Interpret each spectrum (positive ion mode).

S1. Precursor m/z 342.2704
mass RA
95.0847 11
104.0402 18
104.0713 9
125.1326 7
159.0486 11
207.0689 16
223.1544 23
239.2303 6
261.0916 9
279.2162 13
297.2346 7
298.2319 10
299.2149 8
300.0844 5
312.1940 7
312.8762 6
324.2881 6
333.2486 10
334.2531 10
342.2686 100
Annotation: Formula: undetermined. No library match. Eluted at 9.2 min.

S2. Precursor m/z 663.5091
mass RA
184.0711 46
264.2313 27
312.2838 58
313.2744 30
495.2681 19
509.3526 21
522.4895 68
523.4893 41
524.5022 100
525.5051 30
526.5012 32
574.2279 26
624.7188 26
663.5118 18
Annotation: Tentative composition C36H73NO7P+. The selected precursor is its M+1 isotope peak. Eluted at 10.4 min.

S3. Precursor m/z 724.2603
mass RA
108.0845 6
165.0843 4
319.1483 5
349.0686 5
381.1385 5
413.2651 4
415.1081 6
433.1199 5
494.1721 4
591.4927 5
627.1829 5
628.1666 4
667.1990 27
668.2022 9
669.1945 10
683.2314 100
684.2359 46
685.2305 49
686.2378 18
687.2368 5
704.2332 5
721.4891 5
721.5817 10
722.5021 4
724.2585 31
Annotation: Tentative formulas, best first: C37H42NO14+ (81% of fragment height). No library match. Eluted at 11.0 min.

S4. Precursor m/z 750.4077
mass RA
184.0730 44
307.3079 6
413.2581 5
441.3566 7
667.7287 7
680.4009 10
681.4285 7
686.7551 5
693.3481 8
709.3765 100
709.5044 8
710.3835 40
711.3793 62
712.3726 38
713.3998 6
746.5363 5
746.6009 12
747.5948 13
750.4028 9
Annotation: Tentative formulas, best first: C39H60NO13+ (69% of fragment height). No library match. Eluted at 11.2 min.

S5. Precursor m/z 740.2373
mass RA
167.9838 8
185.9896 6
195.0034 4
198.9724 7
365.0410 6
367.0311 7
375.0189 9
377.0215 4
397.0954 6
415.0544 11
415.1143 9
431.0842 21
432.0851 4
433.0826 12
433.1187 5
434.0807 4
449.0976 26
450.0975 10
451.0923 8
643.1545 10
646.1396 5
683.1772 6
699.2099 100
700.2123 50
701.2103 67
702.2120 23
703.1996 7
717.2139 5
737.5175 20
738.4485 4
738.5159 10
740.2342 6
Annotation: Tentative formulas, best first: C33H42NO18+ (84% of fragment height); C40H38NO13+ (87% of fragment height). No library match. Eluted at 11.7 min.

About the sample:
MS platform: maXis
Sample: time: day 14 (visit 2); method: C18 reversed-phase UPLC, maXis Q-TOF, positive ESI; clinical group: chronic periodontitis
Title: Periodontitis
Keywords: periodontitis
Repository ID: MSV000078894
